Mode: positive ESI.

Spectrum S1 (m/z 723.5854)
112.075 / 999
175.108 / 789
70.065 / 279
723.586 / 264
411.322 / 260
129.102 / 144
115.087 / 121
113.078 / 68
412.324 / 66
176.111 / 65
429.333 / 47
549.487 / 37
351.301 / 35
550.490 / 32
Ion formula probably C42H79N2O7+. RT 1210 s.
Assigned peaks: 70.065: C4H8N+; 112.075: C6H10NO+; 115.087: C5H11N2O+; 129.102: C6H13N2O+; 175.108: C7H15N2O3+; 411.322: C23H43N2O4+; 429.333: C23H45N2O5+; 723.586: precursor

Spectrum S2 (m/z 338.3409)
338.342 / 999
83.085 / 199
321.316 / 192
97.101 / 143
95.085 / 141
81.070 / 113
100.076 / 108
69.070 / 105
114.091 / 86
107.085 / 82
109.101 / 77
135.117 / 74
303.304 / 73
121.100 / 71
C22H44NO+; most likely C22H43NO as [M+H]+. No structure assigned. Likely class: Fatty Acyls. RT 1160 s.
Assigned peaks: 69.070: C5H9+; 81.070: C6H9+; 83.085: C6H11+; 95.085: C7H11+; 97.101: C7H13+; 100.076: C5H10NO+; 107.085: C8H11+; 109.101: C8H13+; 114.091: C6H12NO+; 121.100: C9H13+; 135.117: C10H15+; 303.304: C22H39+ (H2O + NH3 lost); 321.316: C22H41O+ (NH3 lost); 338.342: precursor

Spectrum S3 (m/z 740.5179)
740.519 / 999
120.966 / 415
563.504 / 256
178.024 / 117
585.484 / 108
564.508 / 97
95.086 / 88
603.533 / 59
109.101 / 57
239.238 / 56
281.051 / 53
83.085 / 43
The ion is C39H76NNaO8P+. Likely class: Glycerophospholipids. RT 1162 s.
Assigned peaks: 83.085: C6H11+; 95.086: C7H11+; 109.101: C8H13+; 178.024: C3H10NNaO4P+; 239.238: C16H31O+; 603.533: C37H72NaO4+; 740.519: precursor

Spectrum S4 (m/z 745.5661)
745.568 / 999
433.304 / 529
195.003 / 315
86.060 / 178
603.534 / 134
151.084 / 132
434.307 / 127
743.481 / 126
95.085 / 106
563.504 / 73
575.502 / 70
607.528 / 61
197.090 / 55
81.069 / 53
By mass alone: 95.085 C7H11+, 86.060 C4H8NO+, 81.069 C6H9+. Formula: undetermined. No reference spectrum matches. RT 1210 s.

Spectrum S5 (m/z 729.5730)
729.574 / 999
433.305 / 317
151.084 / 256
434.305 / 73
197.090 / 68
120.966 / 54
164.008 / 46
C42H78N2NaO6+; most likely C42H78N2O6 as [M+Na]+. No structure assigned. Likely class: Carboxylic acids and derivatives. RT 1284 s.
Assigned peaks: 151.084: C6H12N2NaO+; 197.090: C7H14N2NaO3+; 729.574: precursor

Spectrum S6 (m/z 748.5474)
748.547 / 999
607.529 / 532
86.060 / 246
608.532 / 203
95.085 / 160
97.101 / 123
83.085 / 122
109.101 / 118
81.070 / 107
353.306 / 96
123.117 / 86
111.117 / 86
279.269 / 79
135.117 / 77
Ion formula probably C40H79NO9P+. RT 1171 s.
Assigned peaks: 81.070: C6H9+; 83.085: C6H11+; 95.085: C7H11+; 97.101: C7H13+; 109.101: C8H13+; 111.117: C8H15+; 123.117: C9H15+; 135.117: C10H15+; 279.269: C19H35O+; 353.306: C22H41O3+; 607.529: C38H71O5+; 748.547: precursor

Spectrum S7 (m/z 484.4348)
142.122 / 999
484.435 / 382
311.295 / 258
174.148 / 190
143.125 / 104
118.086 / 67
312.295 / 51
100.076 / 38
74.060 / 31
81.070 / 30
Ion formula probably C29H58NO4+. Likely class: Fatty Acyls. RT 1168 s.
Assigned peaks: 118.086: C5H12NO2+; 142.122: C8H16NO+; 174.148: C9H20NO2+; 311.295: C20H39O2+; 484.435: precursor

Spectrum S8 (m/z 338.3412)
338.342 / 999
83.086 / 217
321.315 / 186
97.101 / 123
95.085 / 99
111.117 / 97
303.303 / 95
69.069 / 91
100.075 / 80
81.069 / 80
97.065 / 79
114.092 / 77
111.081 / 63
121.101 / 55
C22H44NO+; most likely C22H43NO as [M+H]+. No structure assigned. Likely class: Fatty Acyls. RT 1192 s.
Assigned peaks: 69.069: C5H9+; 81.069: C6H9+; 83.086: C6H11+; 95.085: C7H11+; 97.065: C6H9O+; 97.101: C7H13+; 100.075: C5H10NO+; 111.081: C7H11O+; 111.117: C8H15+; 114.092: C6H12NO+; 121.101: C9H13+; 303.303: C22H39+ (H2O + NH3 lost); 321.315: C22H41O+ (NH3 lost); 338.342: precursor

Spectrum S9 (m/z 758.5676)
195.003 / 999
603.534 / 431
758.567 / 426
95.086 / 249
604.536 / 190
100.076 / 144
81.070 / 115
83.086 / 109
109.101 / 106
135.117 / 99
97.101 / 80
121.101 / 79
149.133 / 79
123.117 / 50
By mass alone: 149.133 C11H17+, 135.117 C10H15+, 121.101 C9H13+, 109.101 C8H13+, 97.101 C7H13+, 95.086 C7H11+, 83.086 C6H11+, 81.070 C6H9+. Formula: undetermined. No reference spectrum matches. RT 1273 s.

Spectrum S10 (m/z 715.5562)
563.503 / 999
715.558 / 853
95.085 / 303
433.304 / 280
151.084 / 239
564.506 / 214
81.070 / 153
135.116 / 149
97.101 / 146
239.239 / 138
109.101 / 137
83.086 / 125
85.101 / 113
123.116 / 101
By mass alone: 135.116 C10H15+, 123.116 C9H15+, 109.101 C8H13+, 97.101 C7H13+, 95.085 C7H11+, 85.101 C6H13+, 83.086 C6H11+, 81.070 C6H9+. Formula: undetermined. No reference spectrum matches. RT 1229 s.

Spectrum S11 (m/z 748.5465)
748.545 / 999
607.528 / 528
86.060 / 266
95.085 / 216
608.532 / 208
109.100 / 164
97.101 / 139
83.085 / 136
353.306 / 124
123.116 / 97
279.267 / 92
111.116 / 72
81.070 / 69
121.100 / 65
Ion formula probably C40H79NO9P+. RT 1173 s.
Assigned peaks: 81.070: C6H9+; 83.085: C6H11+; 95.085: C7H11+; 97.101: C7H13+; 109.100: C8H13+; 111.116: C8H15+; 121.100: C9H13+; 123.116: C9H15+; 279.267: C19H35O+; 607.528: C38H71O5+; 748.545: precursor

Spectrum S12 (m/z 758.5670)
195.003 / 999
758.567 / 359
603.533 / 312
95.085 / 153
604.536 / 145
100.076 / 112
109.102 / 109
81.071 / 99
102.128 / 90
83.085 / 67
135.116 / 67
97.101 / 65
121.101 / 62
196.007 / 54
By mass alone: 135.116 C10H15+, 121.101 C9H13+, 109.102 C8H13+, 102.128 C6H16N+, 97.101 C7H13+, 95.085 C7H11+, 83.085 C6H11+, 81.071 C6H9+. Formula: undetermined. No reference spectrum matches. RT 1287 s.

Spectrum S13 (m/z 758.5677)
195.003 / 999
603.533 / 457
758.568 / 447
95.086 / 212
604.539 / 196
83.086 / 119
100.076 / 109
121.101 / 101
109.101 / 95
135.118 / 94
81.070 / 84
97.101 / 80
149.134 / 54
By mass alone: 135.118 C10H15+, 121.101 C9H13+, 109.101 C8H13+, 97.101 C7H13+, 95.086 C7H11+, 83.086 C6H11+, 81.070 C6H9+. Formula: undetermined. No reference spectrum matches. RT 1271 s.

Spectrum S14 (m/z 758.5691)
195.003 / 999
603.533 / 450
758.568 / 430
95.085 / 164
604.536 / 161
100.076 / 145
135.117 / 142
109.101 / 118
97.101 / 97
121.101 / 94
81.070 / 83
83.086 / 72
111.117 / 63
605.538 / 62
By mass alone: 135.117 C10H15+, 121.101 C9H13+, 111.117 C8H15+, 109.101 C8H13+, 97.101 C7H13+, 95.085 C7H11+, 83.086 C6H11+, 81.070 C6H9+. Formula: undetermined. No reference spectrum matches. RT 1272 s.

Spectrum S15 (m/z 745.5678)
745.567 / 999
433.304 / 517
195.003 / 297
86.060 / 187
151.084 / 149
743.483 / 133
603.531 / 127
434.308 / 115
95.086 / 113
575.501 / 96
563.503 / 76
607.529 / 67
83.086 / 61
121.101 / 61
By mass alone: 121.101 C9H13+, 95.086 C7H11+, 86.060 C4H8NO+, 83.086 C6H11+. Formula: undetermined. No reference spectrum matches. RT 1209 s.

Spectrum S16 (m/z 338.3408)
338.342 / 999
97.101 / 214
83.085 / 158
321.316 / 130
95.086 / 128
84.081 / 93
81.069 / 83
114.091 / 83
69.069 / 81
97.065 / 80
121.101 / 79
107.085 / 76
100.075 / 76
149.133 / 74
C22H44NO+; most likely C22H43NO as [M+H]+. No structure assigned. Likely class: Fatty Acyls. RT 1177 s.
Assigned peaks: 69.069: C5H9+; 81.069: C6H9+; 83.085: C6H11+; 84.081: C5H10N+; 95.086: C7H11+; 97.065: C6H9O+; 97.101: C7H13+; 100.075: C5H10NO+; 107.085: C8H11+; 114.091: C6H12NO+; 121.101: C9H13+; 149.133: C11H17+; 321.316: C22H41O+ (NH3 lost); 338.342: precursor

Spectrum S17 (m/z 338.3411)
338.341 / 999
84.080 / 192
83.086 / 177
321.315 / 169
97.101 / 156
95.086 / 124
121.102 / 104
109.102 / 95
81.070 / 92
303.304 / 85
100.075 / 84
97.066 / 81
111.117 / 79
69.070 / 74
C22H44NO+; most likely C22H43NO as [M+H]+. No structure assigned. Likely class: Fatty Acyls. RT 1175 s.
Assigned peaks: 69.070: C5H9+; 81.070: C6H9+; 83.086: C6H11+; 84.080: C5H10N+; 95.086: C7H11+; 97.066: C6H9O+; 97.101: C7H13+; 100.075: C5H10NO+; 109.102: C8H13+; 111.117: C8H15+; 121.102: C9H13+; 303.304: C22H39+ (H2O + NH3 lost); 321.315: C22H41O+ (NH3 lost); 338.341: precursor

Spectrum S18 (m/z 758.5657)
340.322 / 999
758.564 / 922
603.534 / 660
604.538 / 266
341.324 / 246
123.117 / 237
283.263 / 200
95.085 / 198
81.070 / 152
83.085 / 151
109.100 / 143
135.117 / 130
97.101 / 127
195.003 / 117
Likely CCCCCCCCC=CCCCCCCCC(=O)OCC(COP(=O)(O)OCCNC)OC(=O)CCCCCCCC=CCCCCCCCC or a close isomer (C42H80NO8P, [M+H]+). RT 1198 s.
Assigned peaks: 81.070: C6H9+; 83.085: C6H11+; 95.085: C7H11+; 97.101: C7H13+; 109.100: C8H13+; 123.117: C9H15+; 135.117: C10H15+; 283.263: C18H35O2+; 340.322: C21H42NO2+; 603.534: C39H71O4+; 758.564: precursor

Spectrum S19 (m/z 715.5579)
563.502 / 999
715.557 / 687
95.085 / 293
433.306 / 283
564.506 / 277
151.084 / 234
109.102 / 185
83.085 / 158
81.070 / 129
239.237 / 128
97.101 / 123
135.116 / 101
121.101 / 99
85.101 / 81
By mass alone: 135.116 C10H15+, 121.101 C9H13+, 109.102 C8H13+, 97.101 C7H13+, 95.085 C7H11+, 85.101 C6H13+, 83.085 C6H11+, 81.070 C6H9+. Formula: undetermined. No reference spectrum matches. RT 1228 s.

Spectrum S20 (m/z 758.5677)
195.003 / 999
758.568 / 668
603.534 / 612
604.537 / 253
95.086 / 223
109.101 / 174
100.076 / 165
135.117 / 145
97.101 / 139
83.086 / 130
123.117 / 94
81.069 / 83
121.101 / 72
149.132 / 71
By mass alone: 149.132 C11H17+, 135.117 C10H15+, 123.117 C9H15+, 121.101 C9H13+, 109.101 C8H13+, 97.101 C7H13+, 95.086 C7H11+, 83.086 C6H11+, 81.069 C6H9+. Formula: undetermined. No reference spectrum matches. RT 1258 s.

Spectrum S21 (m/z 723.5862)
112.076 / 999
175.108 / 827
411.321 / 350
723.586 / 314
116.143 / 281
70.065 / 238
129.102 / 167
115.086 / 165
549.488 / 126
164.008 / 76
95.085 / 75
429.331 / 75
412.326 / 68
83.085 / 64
Ion formula probably C42H79N2O7+. RT 1218 s.
Assigned peaks: 70.065: C4H8N+; 83.085: C6H11+; 95.085: C7H11+; 112.076: C6H10NO+; 115.086: C5H11N2O+; 116.143: C7H18N+; 129.102: C6H13N2O+; 175.108: C7H15N2O3+; 411.321: C23H43N2O4+; 429.331: C23H45N2O5+; 549.488: C35H65O4+; 723.586: precursor

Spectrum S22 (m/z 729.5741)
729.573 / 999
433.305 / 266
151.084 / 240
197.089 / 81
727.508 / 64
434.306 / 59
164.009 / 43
C42H78N2NaO6+; most likely C42H78N2O6 as [M+Na]+. No structure assigned. Likely class: Carboxylic acids and derivatives. RT 1286 s.
Assigned peaks: 151.084: C6H12N2NaO+; 197.089: C7H14N2NaO3+; 729.573: precursor

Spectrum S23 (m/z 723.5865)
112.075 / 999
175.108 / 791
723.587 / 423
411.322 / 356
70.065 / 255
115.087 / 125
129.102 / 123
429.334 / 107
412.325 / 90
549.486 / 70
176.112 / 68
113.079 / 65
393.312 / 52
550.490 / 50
Ion formula probably C42H79N2O7+. RT 1212 s.
Assigned peaks: 70.065: C4H8N+; 112.075: C6H10NO+; 115.087: C5H11N2O+; 129.102: C6H13N2O+; 175.108: C7H15N2O3+; 411.322: C23H43N2O4+; 429.334: C23H45N2O5+; 723.587: precursor

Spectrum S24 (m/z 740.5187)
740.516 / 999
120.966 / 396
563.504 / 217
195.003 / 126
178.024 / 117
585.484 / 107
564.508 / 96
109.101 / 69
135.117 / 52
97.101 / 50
The ion is C39H76NNaO8P+. Likely class: Glycerophospholipids. RT 1176 s.
Assigned peaks: 97.101: C7H13+; 109.101: C8H13+; 135.117: C10H15+; 178.024: C3H10NNaO4P+; 195.003: C3H9NaO6P+; 740.516: precursor

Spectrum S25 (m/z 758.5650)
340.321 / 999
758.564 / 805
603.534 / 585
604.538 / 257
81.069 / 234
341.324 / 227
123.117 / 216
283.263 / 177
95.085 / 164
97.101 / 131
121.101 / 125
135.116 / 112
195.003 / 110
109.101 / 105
Likely CCCCCCCCC=CCCCCCCCC(=O)OCC(COP(=O)(O)OCCNC)OC(=O)CCCCCCCC=CCCCCCCCC or a close isomer (C42H80NO8P, [M+H]+). Likely class: Glycerophospholipids. RT 1195 s.
Assigned peaks: 81.069: C6H9+; 95.085: C7H11+; 97.101: C7H13+; 109.101: C8H13+; 121.101: C9H13+; 123.117: C9H15+; 135.116: C10H15+; 283.263: C18H35O2+; 340.321: C21H42NO2+; 603.534: C39H71O4+; 758.564: precursor

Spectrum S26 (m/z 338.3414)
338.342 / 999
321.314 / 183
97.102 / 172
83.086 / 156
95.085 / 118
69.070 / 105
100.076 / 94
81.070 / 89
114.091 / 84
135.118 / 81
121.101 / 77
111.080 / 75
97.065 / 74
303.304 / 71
A weak lead: FA 22:1 amide, C22H43NO, [M+H]+. RT 1280 s.
Assigned peaks: 69.070: C5H9+; 81.070: C6H9+; 83.086: C6H11+; 95.085: C7H11+; 97.065: C6H9O+; 97.102: C7H13+; 100.076: C5H10NO+; 111.080: C7H11O+; 114.091: C6H12NO+; 121.101: C9H13+; 303.304: C22H39+ (H2O + NH3 lost); 321.314: C22H41O+ (NH3 lost); 338.342: precursor

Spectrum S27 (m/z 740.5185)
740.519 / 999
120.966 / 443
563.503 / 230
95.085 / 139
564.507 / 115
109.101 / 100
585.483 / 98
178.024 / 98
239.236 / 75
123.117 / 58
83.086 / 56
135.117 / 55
The ion is C39H76NNaO8P+. Likely class: Glycerophospholipids. RT 1163 s.
Assigned peaks: 83.086: C6H11+; 95.085: C7H11+; 109.101: C8H13+; 123.117: C9H15+; 135.117: C10H15+; 178.024: C3H10NNaO4P+; 239.236: C16H31O+; 740.519: precursor

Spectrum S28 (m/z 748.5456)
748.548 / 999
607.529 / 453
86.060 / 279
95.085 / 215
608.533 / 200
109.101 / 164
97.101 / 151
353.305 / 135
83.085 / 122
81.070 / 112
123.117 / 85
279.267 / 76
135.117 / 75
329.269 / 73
Ion formula probably C40H79NO9P+. RT 1174 s.
Assigned peaks: 81.070: C6H9+; 83.085: C6H11+; 95.085: C7H11+; 97.101: C7H13+; 109.101: C8H13+; 123.117: C9H15+; 135.117: C10H15+; 279.267: C19H35O+; 329.269: C19H37O4+; 353.305: C22H41O3+; 607.529: C38H71O5+; 748.548: precursor

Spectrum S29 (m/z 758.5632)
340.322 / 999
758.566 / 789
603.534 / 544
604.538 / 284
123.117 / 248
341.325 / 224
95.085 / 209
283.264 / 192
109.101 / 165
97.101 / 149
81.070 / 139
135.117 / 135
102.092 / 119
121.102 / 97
Likely CCCCCCCCC=CCCCCCCCC(=O)OCC(COP(=O)(O)OCCNC)OC(=O)CCCCCCCC=CCCCCCCCC or a close isomer (C42H80NO8P, [M+H]+). Likely class: Glycerophospholipids. RT 1197 s.
Assigned peaks: 81.070: C6H9+; 95.085: C7H11+; 97.101: C7H13+; 102.092: C5H12NO+; 109.101: C8H13+; 121.102: C9H13+; 123.117: C9H15+; 135.117: C10H15+; 283.264: C18H35O2+; 340.322: C21H42NO2+; 603.534: C39H71O4+; 604.538: C35H75NO4P+; 758.566: precursor

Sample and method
Sample origin: Burkholderia cenocepacia
Acquired on: impact II
Preparation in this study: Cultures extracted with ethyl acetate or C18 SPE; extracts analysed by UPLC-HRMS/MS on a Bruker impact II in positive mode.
Method: positive mode, impact II
Strain: J2315
Medium: M9 minimal medium
Genotype: wild type
Extract: ethyl acetate
Study: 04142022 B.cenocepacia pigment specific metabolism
